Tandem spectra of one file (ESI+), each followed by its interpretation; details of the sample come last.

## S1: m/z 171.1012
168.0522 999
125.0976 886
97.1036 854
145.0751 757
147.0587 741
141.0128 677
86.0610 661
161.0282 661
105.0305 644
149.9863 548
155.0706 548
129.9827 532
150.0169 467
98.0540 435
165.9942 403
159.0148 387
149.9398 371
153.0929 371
No annotation. Eluted at 3.4 min.

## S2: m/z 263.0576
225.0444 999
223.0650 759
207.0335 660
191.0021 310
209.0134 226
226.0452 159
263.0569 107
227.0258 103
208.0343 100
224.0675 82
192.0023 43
Reads as siloxane background ion. (p = 0.95). Eluted at 3.5 min.

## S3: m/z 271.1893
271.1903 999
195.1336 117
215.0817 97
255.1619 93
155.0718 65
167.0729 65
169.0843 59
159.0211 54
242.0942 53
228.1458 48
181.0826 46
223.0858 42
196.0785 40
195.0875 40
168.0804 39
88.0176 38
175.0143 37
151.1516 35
No confident match or formula. Eluted at 3.5 min.

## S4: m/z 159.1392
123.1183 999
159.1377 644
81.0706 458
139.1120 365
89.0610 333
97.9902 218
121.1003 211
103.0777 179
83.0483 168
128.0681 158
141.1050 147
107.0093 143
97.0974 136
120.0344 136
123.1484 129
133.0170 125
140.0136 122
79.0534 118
Ion formula probably C9H19O2+. A better scan would help confirm this. Eluted at 3.9 min.

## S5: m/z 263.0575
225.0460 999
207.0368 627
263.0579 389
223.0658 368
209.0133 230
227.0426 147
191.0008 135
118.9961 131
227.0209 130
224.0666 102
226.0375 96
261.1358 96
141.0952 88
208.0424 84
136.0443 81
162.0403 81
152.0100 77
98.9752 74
Reads as siloxane background ion. A better scan would help confirm this. (p = 0.93). Eluted at 4.0 min.

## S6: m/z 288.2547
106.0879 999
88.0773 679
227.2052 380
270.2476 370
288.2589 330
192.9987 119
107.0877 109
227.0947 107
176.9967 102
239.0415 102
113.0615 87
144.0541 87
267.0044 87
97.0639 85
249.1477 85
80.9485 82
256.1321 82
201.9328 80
Ion formula C16H34NO3+; adduct and structure open. Some main peaks are unassigned, so the spectrum may be mixed. Eluted at 4.2 min.

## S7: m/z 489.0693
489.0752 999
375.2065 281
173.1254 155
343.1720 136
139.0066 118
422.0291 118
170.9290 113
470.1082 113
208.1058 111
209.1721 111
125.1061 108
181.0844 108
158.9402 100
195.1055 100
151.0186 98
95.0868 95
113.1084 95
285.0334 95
Low-mass fragments fit 113.1084 C6H13N2+. Eluted at 4.2 min.

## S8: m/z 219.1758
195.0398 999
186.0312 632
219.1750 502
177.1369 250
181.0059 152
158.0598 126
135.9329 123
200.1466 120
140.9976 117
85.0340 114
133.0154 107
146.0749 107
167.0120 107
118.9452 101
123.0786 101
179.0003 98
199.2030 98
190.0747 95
Ion formula probably C15H23O+. A better scan would help confirm this. Some main peaks are unassigned, so the spectrum may be mixed. Eluted at 5.2 min.

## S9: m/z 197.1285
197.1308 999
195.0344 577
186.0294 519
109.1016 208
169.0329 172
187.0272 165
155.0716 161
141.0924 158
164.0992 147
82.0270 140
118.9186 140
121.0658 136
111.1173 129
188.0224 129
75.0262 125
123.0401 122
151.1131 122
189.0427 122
Low-mass fragments fit 121.0658 C8H9O+, 111.1173 C8H15+, 109.1016 C8H13+. Eluted at 5.3 min.

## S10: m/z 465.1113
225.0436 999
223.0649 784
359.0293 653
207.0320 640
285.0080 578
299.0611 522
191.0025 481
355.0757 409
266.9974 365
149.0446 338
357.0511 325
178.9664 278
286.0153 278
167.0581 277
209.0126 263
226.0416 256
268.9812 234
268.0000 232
Reads as siloxane background ion. (p = 0.95). Eluted at 5.4 min.

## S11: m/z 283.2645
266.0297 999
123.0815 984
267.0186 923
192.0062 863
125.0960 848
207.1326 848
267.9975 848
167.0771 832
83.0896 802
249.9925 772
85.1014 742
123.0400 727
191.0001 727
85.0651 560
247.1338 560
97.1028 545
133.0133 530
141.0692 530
Ion formula probably C18H35O2+. Some main peaks are unassigned, so the spectrum may be mixed. Eluted at 5.6 min.

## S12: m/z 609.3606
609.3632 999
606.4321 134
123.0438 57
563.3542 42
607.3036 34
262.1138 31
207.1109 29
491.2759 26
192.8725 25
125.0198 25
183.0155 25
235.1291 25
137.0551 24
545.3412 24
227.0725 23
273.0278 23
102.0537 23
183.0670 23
Mass differences fit CH2O2 to 563.3542. Eluted at 5.6 min.

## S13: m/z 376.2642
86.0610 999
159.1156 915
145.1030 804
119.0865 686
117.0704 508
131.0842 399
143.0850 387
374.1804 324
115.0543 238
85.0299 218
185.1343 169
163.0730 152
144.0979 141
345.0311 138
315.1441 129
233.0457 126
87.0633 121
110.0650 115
Low-mass fragments fit 143.0850 C11H11+, 119.0865 C9H11+, 117.0704 C9H9+, 115.0543 C9H7+, 86.0610 C4H8NO+. Eluted at 6.0 min.

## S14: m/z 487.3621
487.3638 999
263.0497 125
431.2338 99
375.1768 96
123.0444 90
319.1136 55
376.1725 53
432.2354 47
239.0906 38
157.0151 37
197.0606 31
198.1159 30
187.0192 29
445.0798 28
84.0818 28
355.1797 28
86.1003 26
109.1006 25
Low-mass fragments fit 109.1006 C8H13+, 84.0818 C5H10N+. Eluted at 6.1 min.

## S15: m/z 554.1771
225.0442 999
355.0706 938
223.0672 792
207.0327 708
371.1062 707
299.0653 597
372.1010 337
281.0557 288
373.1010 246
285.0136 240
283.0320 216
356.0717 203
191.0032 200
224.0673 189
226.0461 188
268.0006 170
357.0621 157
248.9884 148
Reads as siloxane background ion. (p = 0.95). Eluted at 7.1 min.

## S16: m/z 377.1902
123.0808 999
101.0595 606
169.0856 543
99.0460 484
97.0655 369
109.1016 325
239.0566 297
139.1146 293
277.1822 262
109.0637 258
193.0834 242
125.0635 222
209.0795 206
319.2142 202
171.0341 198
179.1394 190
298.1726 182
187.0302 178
Low-mass fragments fit 109.1016 C8H13+, 97.0655 C6H9O+. Eluted at 9.8 min.

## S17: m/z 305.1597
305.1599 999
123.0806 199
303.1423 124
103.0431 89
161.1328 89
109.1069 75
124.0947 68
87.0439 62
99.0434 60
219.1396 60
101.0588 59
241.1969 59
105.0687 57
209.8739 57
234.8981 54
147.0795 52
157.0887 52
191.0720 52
Ion formula probably C14H25O7+. This spectrum alone may not be enough to confirm it. Eluted at 9.9 min.

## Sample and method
Organism: Eggerthella lenta
Instrument: maXis
Preparation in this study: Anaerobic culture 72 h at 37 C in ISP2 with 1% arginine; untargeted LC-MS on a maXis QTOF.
Strain: A2
Setting: anaerobic, 37 C
Time: 72 h
Medium: ISP2 with 1% arginine
Method: maXis
Data set: UCSF E lenta cultures of 30 isolates
Tags: culture
